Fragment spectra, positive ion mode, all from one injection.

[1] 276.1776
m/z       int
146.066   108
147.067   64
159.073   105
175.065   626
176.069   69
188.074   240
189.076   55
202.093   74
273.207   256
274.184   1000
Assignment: Reads as calcium adduct ion (CaC16H28O+). (p = 0.73). Observed at 4.3 min.

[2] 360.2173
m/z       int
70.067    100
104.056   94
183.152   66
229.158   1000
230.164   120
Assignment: Ion formula probably C21H30NO4+. This scan alone may not settle the call. (p = 0.60). Observed at 2.4 min.
Annotated peaks: 70.067 C4H8N+; 229.158 C16H21O+

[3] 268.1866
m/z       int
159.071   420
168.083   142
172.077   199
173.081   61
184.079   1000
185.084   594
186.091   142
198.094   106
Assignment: Reads as calcium adduct ion (CaC13H28N2O+). (p = 0.77). Observed at 4.3 min.

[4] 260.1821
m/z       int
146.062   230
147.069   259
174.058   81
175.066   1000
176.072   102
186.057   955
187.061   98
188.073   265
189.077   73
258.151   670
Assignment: Reads as calcium adduct ion (CaC11H28N2O2+). (p = 0.64). Observed at 4.3 min.

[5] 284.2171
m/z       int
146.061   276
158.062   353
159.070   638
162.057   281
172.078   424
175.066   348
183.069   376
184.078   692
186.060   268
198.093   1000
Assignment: Reads as calcium adduct ion (CaC14H32N2O+). (p = 0.91). Observed at 4.4 min.

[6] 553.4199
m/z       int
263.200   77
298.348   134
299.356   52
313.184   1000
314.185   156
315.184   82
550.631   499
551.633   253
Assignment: Ion formula probably C34H58NaO4+. This scan alone may not settle the call. Some main peaks are unassigned, so the spectrum may be mixed. Observed at 7.6 min.

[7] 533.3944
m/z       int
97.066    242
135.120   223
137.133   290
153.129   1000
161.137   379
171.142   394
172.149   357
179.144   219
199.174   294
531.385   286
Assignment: Ion formula probably C31H53N2O5+. (p = 0.54). Observed at 5.5 min.
Annotated peaks: 97.066 C6H9O+; 137.133 C10H17+; 153.129 C10H17O+; 179.144 C12H19O+

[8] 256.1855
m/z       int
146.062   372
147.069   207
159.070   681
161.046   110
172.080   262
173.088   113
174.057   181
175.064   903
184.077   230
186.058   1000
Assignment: Reads as calcium adduct ion (CaC12H28N2O+). (p = 0.80). Observed at 4.2 min.

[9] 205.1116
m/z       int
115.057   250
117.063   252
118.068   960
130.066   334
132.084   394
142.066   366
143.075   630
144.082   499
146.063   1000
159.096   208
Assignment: Reads as calcium adduct ion (CaC6H19N3O2+). This scan alone may not settle the call. (p = 0.57). Observed at 1.8 min.

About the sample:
Species: Pseudomonas aeruginosa
Acquired on: microTOF LC
Sample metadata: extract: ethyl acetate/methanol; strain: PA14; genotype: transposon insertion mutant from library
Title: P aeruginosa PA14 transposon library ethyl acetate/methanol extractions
